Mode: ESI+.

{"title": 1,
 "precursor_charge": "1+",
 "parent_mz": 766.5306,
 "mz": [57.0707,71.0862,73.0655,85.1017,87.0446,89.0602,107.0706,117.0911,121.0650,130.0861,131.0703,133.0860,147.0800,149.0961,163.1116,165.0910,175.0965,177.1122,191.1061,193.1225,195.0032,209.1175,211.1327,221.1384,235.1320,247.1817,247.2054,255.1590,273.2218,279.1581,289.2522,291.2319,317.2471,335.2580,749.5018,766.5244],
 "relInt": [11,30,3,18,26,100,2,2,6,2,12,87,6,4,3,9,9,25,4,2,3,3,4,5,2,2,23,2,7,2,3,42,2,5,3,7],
 "annotation": ["C4H9+","C5H11+","","C6H13+","C4H7O2+","C4H9O2+","","","C8H9O+","","C6H11O3+","C6H13O3+","C10H11O+","C10H13O+","","C10H13O2+","C8H15O4+","C8H17O4+","","","","","","C10H21O5+","","","C17H27O+","","C19H29O+","","","C19H31O2+","","C21H35O3+","","C39H76NO13+ precursor"]}
ID: Tentatively CCCCCCCCCc1ccc(OCCOCCOCCOCCOCCOCCOCCOCCOCCOCCOCCOCCO)cc1 or a related isomer (C39H72O13, [M+NH4]+). Estimated probability 0.52. Eluted at 8.4 min.
Chance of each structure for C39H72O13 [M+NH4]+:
- CCCCCCCCCc1ccc(OCCOCCOCCOCCOCCOCCOCCOCCOCCOCCOCCOCCO)cc1: 0.33
- CCCCCCC(C)(C)c1ccc(OCCOCCOCCOCCOCCOCCOCCOCCOCCOCCOCCOCCO)cc1: 0.04
- none of these: 0.63

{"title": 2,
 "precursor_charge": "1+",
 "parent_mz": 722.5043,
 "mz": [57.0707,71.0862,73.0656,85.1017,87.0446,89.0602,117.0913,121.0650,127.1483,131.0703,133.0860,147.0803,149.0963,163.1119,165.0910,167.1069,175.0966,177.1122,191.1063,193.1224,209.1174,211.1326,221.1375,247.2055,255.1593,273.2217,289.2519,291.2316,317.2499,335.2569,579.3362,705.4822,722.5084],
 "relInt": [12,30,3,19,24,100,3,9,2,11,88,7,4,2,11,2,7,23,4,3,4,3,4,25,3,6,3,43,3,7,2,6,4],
 "annotation": ["C4H9+","C5H11+","","C6H13+","C4H7O2+","C4H9O2+","","C8H9O+","","C6H11O3+","C6H13O3+","C10H11O+","","","C10H13O2+","","C8H15O4+","C8H17O4+","C12H15O2+","","C12H17O3+","","","C17H27O+","","C19H29O+","","C19H31O2+","","","","","C37H72NO12+ precursor"]}
ID: Tentatively CCCCCCCCCc1ccc(OCCOCCOCCOCCOCCOCCOCCOCCOCCOCCOCCO)cc1 or a related isomer (C37H68O12, [M+NH4]+). Estimated probability 0.53. Eluted at 8.4 min.
Chance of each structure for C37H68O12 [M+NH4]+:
- CCCCCCCCCc1ccc(OCCOCCOCCOCCOCCOCCOCCOCCOCCOCCOCCO)cc1: 0.37
- CCCCCCC(C)(C)c1ccc(OCCOCCOCCOCCOCCOCCOCCOCCOCCOCCOCCO)cc1: 0.11
- CCC(C)CCC(CC)c1ccc(OCCOCCOCCOCCOCCOCCOCCOCCOCCOCCOCCO)cc1: 0.06
- none of these: 0.46

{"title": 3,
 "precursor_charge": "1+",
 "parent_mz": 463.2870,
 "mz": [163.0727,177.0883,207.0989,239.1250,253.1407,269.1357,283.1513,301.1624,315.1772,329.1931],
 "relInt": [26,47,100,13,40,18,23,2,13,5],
 "annotation": ["C6H7N6+","C7H9N6+","C8H11N6O+","C9H15N6O2+","C10H17N6O2+","","","","C12H23N6O4+","C13H25N6O4+"]}
ID: Best ion formula, uncertain: C19H39N6O7+. Estimated probability 0.58. Eluted at 8.4 min.

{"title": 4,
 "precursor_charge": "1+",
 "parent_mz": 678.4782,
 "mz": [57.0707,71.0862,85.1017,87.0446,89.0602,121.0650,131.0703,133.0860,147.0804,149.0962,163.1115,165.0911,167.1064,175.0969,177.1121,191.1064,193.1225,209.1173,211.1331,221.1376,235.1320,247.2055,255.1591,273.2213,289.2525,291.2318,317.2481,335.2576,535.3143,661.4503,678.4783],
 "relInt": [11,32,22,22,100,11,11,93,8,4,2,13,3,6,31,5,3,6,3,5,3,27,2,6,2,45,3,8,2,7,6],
 "annotation": ["C4H9+","C5H11+","C6H13+","C4H7O2+","C4H9O2+","C8H9O+","C6H11O3+","C6H13O3+","C10H11O+","","","C10H13O2+","","C8H15O4+","C8H17O4+","C12H15O2+","","C12H17O3+","","C10H21O5+","","C17H27O+","","C19H29O+","","C19H31O2+","","C21H35O3+","","","C35H68NO11+ precursor"]}
ID: Tentatively CCCCCCCCCc1ccc(OCCOCCOCCOCCOCCOCCOCCOCCOCCOCCO)cc1 or a related isomer (C35H64O11, [M+NH4]+). Estimated probability 0.52. Eluted at 8.4 min.
Chance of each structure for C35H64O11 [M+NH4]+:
- CCCCCCCCCc1ccc(OCCOCCOCCOCCOCCOCCOCCOCCOCCOCCO)cc1: 0.18
- CCCCCCC(C)(C)c1ccc(OCCOCCOCCOCCOCCOCCOCCOCCOCCOCCO)cc1: 0.14
- CC(C)CC(C)CC(C)c1ccc(OCCOCCOCCOCCOCCOCCOCCOCCOCCOCCO)cc1: 0.06
- none of these: 0.62

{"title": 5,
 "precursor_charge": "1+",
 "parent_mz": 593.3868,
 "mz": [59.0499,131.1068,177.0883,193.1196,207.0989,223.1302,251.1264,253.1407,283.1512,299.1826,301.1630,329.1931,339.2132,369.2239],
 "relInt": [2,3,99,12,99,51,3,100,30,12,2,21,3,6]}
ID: No annotation. Eluted at 8.4 min.

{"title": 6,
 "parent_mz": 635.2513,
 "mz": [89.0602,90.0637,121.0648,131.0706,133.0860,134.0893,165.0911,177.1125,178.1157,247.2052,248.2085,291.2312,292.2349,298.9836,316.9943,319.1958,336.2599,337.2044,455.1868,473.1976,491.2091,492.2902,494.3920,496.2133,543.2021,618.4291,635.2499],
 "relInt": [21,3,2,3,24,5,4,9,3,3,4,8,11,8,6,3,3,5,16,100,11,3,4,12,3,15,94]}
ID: By mass alone: 133.0860 C6H13O3+, 89.0602 C4H9O2+. Eluted at 8.5 min.

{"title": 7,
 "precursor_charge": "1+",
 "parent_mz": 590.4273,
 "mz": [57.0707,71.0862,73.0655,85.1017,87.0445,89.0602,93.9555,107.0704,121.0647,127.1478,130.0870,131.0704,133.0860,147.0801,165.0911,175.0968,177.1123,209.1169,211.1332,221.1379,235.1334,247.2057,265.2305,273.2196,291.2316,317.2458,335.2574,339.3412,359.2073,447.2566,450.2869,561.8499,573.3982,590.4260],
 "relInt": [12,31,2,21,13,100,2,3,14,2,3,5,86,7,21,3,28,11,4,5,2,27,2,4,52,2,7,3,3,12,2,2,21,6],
 "annotation": ["C4H9+","C5H11+","","C6H13+","C4H7O2+","","","","C8H9O+","","","C6H11O3+","","C10H11O+","C10H13O2+","","","C12H17O3+","","","","C17H27O+","","","C19H31O2+","","","","","","","","","C31H60NO9+ precursor"]}
ID: Tentatively CCCCCCCCCc1ccc(OCCOCCOCCOCCOCCOCCOCCOCCO)cc1 or a related isomer (C31H56O9, [M+NH4]+). Estimated probability 0.52. Eluted at 8.5 min.
Chance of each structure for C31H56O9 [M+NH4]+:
- CCCCCCCCCc1ccc(OCCOCCOCCOCCOCCOCCOCCOCCO)cc1: 0.30
- CCCCCCC(C)(C)c1ccc(OCCOCCOCCOCCOCCOCCOCCOCCO)cc1: 0.20
- none of these: 0.50

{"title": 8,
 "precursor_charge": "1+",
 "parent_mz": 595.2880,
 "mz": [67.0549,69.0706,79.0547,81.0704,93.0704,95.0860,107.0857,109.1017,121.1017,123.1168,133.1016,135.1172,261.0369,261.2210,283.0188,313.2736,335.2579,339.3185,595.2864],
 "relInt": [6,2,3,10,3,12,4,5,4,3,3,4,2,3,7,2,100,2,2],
 "annotation": ["C5H7+","","","C6H9+","","C7H11+","","C8H13+","C9H13+","","","","","","","","C21H35O3+","","C27H48O12P+ precursor"]}
ID: Probably LPI 18:3, C27H47O12P, as [M+H]+. Estimated probability 0.72. Eluted at 8.5 min.

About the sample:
Species: Kerria japonica
Instrument: Orbitrap Fusion
Preparation in this study: Methanolic extracts of plant tissue analysed on an Orbitrap Fusion mass spectrometer.
This injection: material: leaf; method: Orbitrap Fusion; extract: methanol
Study: Moroidin producing plant extracts
Accession: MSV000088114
